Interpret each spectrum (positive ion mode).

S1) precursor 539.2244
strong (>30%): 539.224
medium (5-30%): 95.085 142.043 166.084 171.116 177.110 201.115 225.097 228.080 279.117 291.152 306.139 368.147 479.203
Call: The ion is C28H36NaO9+. This ion alone may not settle the call. Retention time: 195 s.

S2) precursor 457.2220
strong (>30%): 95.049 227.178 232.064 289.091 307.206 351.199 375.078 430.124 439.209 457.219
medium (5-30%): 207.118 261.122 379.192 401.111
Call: Ion formula probably C26H33O7+. A better scan would help confirm this. Retention time: 182 s.

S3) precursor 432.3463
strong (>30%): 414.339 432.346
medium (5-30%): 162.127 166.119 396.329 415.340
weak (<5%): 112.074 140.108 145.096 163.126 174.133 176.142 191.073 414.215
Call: Ion formula probably C27H46NO3+. A better scan would help confirm this. Retention time: 186 s.

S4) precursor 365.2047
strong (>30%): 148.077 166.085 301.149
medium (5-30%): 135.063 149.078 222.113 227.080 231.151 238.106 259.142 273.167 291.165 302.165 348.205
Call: Ion formula probably C19H29N2O5+. A better scan would help confirm this. Retention time: 180 s.

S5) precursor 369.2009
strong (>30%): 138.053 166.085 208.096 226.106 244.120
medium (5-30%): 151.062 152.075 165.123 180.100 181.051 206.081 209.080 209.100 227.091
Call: By mass alone: 165.123 C6H17N2O3+. No formula scored well. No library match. Retention time: 165 s.

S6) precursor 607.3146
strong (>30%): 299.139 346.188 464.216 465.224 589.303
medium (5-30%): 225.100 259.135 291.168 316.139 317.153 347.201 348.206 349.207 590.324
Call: Ion formula probably C33H43N4O7+. A better scan would help confirm this. Estimated probability 0.81. Retention time: 189 s.
Annotated peaks: 589.303 C33H41N4O6+ loss of H2O | 465.224 C28H33O6+ loss of C5H10N4O | 464.216 C26H30N3O5+ loss of C7H13NO2 | 349.207 C14H29N4O6+ | 348.206 C22H26N3O+ | 347.201 C24H27O2+ | 346.188 C19H26N2O4+• | 317.153 C22H21O2+ | 316.139 C14H22NO7+ | 299.139 C17H19N2O3+ | 291.168 C16H23N2O3+ | 259.135 C19H17N+• | 225.100 C14H13N2O+

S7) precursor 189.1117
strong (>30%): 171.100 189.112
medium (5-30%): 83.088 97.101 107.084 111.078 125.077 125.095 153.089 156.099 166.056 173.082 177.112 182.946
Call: Ion C9H17O4+, likely [M+H]+ of C9H16O4; structure open. Retention time: 163 s.

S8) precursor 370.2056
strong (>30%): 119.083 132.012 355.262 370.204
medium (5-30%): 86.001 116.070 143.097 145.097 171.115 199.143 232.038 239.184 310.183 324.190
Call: Ion formula probably C19H32NO4S+. A better scan would help confirm this. Retention time: 211 s.

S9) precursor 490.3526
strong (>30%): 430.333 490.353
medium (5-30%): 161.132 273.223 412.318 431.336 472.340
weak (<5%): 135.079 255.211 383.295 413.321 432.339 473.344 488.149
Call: The ion is C29H48NO5+. A better scan would help confirm this. Retention time: 189 s.

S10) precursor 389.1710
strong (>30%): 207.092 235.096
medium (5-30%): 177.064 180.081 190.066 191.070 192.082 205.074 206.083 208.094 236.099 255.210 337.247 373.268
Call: Ion C21H21N6O2+, likely [M+H]+ of C21H20N6O2; structure open. Estimated probability 0.78. Retention time: 200 s.
Annotated peaks: 235.096 C14H11N4+ loss of C7H10N2O2 | 207.092 C14H11N2+ loss of C7H10N4O2 | 206.083 C14H10N2+• | 180.081 C13H10N+
Chance of each structure for C21H20N6O2 [M+H]+: CCCc1cc(=O)[nH]c(=O)n1Cc1ccc(-c2ccccc2-c2nn[nH]n2)cc1, p=0.21 | CCCc1nc(C(=O)O)cn1Cc1ccc(-c2ccccc2-c2nn[nH]n2)cc1, p=0.14 | CCCc1ncc(C(=O)O)n1Cc1ccc(-c2ccccc2-c2nn[nH]n2)cc1, p=0.09 | CCCOC(=O)c1cncn1Cc1ccc(-c2ccccc2-c2nn[nH]n2)cc1, p=0.04 | none of these, p=0.52

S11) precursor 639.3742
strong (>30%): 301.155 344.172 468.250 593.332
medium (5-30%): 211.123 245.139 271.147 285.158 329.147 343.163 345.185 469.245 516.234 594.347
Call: Ion C35H51N4O7+, likely [M+H]+ of C35H50N4O7; structure open. A better scan would help confirm this. Estimated probability 0.85. Retention time: 181 s.
Annotated peaks: 593.332 C33H45N4O6+ loss of C2H6O | 469.245 C25H33N4O5+ loss of C10H18O2 | 468.250 C26H34N3O5+ loss of C9H17NO2 | 345.185 C24H25O2+ | 344.172 C19H24N2O4+• | 343.163 C19H23N2O4+ | 329.147 C18H21N2O4+ | 301.155 C17H21N2O3+ | 285.158 C17H21N2O2+ | 271.147 C21H19+ | 245.139 C13H17N4O+ | 211.123 C14H15N2+

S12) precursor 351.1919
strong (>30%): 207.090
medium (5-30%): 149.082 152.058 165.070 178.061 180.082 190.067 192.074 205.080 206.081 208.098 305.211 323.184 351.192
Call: Ion C19H23N6O+, likely [M+H]+ of C19H22N6O; structure open. A better scan would help confirm this. Estimated probability 0.77. Retention time: 152 s.
Annotated peaks: 351.192 C19H23N6O+ precursor | 207.090 C14H11N2+ loss of C5H12N4O | 192.074 C7H8N6O+• | 165.070 C13H9+ loss of C6H14N6O | 149.082 C7H9N4+
Chance of each structure for C19H22N6O [M+H]+: CC(C)C(NCc1ccc(-c2ccccc2-c2nn[nH]n2)cc1)C(N)=O (in silico), p=0.12 | none of these, p=0.88

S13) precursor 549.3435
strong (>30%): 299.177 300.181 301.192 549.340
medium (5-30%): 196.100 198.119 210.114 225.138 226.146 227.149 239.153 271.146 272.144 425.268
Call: Ion C32H45N4O4+, likely [M+H]+ of C32H44N4O4; structure open. A better scan would help confirm this. Estimated probability 0.88. Retention time: 185 s.
Annotated peaks: 549.340 C32H45N4O4+ precursor | 425.268 C27H37O4+ loss of C5H8N4 | 301.192 C18H25N2O2+ | 300.181 C18H24N2O2+• | 299.177 C23H23+ | 272.144 C20H18N+ | 271.146 C21H19+ | 239.153 C16H19N2+ | 227.149 C10H19N4O2+ | 226.146 C15H18N2+• | 225.138 C15H17N2+ | 210.114 C14H14N2+• | 196.100 C13H12N2+•

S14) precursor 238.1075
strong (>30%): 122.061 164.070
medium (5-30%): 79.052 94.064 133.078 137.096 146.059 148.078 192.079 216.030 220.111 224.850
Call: Ion C12H16NO4+, likely [M+H]+ of C12H15NO4; structure open. A better scan would help confirm this. Estimated probability 0.91. Retention time: 154 s.
Annotated peaks: 164.070 C9H10NO2+ loss of C3H6O2 | 146.059 C9H8NO+ loss of C3H8O3 | 137.096 C9H13O+ loss of C3H3NO3 | 94.064 C6H8N+ loss of C6H8O4
Chance of each structure for C12H15NO4 [M+H]+: N-lactoyl-phenylalanine, CC(O)C(=O)NC(Cc1ccccc1)C(=O)O, p=0.18 | 2-[(2-methoxyacetyl)amino]-3-phenylpropanoic acid, COCC(=O)NC(Cc1ccccc1)C(=O)O, p=0.03 | none of these, p=0.79

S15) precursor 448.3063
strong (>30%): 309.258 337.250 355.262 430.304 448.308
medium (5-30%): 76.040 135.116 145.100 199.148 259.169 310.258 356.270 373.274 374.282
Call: Losses from the precursor: C2H5NO2 to 373.274. By mass alone: 135.116 C10H15+, 76.040 C2H6NO2+. No formula scored well. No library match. Retention time: 204 s.

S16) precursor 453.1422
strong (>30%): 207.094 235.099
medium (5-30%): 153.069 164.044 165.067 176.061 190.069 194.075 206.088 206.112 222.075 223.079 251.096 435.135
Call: Ion formula probably C22H22ClN6O3+. Estimated probability 0.52. Retention time: 187 s.
Annotated peaks: 235.099 C13H16ClN2+ | 207.094 C13H16Cl+ | 176.061 C14H8+• | 165.067 C7H14ClO2+ | 164.044 C7H6N3O2+ | 153.069 C12H9+

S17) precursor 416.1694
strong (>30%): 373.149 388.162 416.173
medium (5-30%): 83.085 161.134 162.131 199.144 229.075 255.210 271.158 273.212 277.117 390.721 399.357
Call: By mass alone: 83.085 C6H11+. No formula scored well. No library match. Retention time: 205 s.

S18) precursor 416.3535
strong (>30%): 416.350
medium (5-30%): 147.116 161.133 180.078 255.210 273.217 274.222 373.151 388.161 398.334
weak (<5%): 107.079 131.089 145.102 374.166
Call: Ion formula probably C27H46NO2+. Retention time: 204 s.

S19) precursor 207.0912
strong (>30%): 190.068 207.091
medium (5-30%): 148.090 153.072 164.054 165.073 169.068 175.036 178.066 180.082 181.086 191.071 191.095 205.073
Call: Ion formula probably C14H11N2+. A better scan would help confirm this. Retention time: 208 s.

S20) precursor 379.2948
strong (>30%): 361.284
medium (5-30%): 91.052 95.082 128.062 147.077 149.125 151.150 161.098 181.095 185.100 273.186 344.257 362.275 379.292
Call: Ion formula probably C22H39N2O3+. Estimated probability 0.80. Retention time: 195 s.
Annotated peaks: 379.292 C22H39N2O3+ precursor | 361.284 C22H37N2O2+ loss of H2O | 344.257 C22H34NO2+ loss of H2O + NH3 | 147.077 C5H11N2O3+ | 128.062 C10H8+•

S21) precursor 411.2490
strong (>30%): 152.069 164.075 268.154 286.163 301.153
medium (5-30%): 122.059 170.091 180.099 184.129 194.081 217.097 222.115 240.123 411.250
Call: By mass alone: 170.091 C7H12N3O2+. Candidate ion formulas, none certain: C21H35N2O6+, score 0.27. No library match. Retention time: 176 s.

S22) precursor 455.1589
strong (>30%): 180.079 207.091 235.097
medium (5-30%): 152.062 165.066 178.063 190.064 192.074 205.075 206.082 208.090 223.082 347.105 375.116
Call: Ion formula probably C22H24ClN6O3+. Estimated probability 0.56. Retention time: 166 s.
Annotated peaks: 347.105 C20H16ClN4+ loss of C2H8N2O3 | 235.097 C14H11N4+ | 207.091 C14H11N2+ | 206.082 C11H12NO3+ | 205.075 C14H9N2+ | 192.074 C7H8N6O+• | 190.064 C14H8N+ | 180.079 C7H15ClNO2+ | 178.063 C7H13ClNO2+ | 152.062 C12H8+•

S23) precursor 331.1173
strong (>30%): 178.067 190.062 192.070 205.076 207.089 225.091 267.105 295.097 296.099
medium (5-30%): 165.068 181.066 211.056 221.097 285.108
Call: Ion formula probably C18H19O6+. A better scan would help confirm this. Some main peaks are unassigned, so the spectrum may be mixed. Retention time: 164 s.

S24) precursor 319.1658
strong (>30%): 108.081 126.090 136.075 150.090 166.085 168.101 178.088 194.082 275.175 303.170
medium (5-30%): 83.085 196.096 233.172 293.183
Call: Ion formula probably C17H23N2O4+. Estimated probability 0.72. Retention time: 169 s.
Annotated peaks: 275.175 C16H23N2O2+ loss of CO2 | 196.096 C10H14NO3+ loss of C7H9NO | 168.101 C9H14NO2+ loss of C8H9NO2 | 166.085 C9H12NO2+ loss of C8H11NO2 | 150.090 C9H12NO+ loss of C8H11NO3 | 136.075 C8H10NO+ loss of C9H13NO3 | 108.081 C7H10N+ | 83.085 C6H11+

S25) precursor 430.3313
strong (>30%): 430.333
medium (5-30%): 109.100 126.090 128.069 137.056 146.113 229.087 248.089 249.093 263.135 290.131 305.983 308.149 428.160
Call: Ion formula probably C27H44NO3+. Retention time: 175 s.

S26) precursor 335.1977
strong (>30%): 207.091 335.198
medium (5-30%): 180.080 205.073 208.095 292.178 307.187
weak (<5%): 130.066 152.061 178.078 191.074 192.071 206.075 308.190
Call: [M+H]+ of C19H22N6, probably CN1CCN(Cc2ccc(-c3ccccc3-c3nn[nH]n3)cc2)CC1. Class: Benzene and substituted derivatives. A better scan would help confirm this. Estimated probability 0.70. Retention time: 166 s.
Annotated peaks: 335.198 C19H23N6+ precursor | 207.091 C14H11N2+ loss of C5H12N4 | 180.080 C13H10N+ loss of C6H13N5
Chance of each structure for C19H22N6 [M+H]+: CN1CCN(Cc2ccc(-c3ccccc3-c3nn[nH]n3)cc2)CC1, p=0.70 | CCCCC(N)=NCc1ccc(-c2ccccc2-c2nn[nH]n2)cc1, p=0.03 | none of these, p=0.27

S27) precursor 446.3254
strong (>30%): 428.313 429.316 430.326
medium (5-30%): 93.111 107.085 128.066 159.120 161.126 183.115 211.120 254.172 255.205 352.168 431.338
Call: The ion is C27H44NO4+. A better scan would help confirm this. Some main peaks are unassigned, so the spectrum may be mixed. Retention time: 179 s.

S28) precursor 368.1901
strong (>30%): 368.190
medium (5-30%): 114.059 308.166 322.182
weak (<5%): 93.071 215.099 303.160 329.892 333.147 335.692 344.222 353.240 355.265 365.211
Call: Ion formula probably C19H30NO4S+. A better scan would help confirm this. Retention time: 198 s.

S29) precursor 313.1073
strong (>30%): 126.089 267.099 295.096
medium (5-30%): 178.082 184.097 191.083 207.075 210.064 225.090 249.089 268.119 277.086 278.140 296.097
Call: Ion C18H17O5+, likely [M+H]+ of C18H16O5; structure open. Estimated probability 0.80. Retention time: 164 s.
Annotated peaks: 295.096 C18H15O4+ loss of H2O | 277.086 C18H13O3+ loss of 2 H2O | 267.099 C17H15O3+ loss of CH2O2 | 249.089 C17H13O2+ loss of CH2O2 + H2O | 225.090 C15H13O2+ loss of C3H4O3

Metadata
Organism: Homo sapiens
MS platform: maXis
Material: feces
Method: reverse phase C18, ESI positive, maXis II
Clinical group: liver cirrhosis
Extract: methanol-water (1:1)
Data set: twin study
Keywords: fecal, NAFLD, twins
Accession: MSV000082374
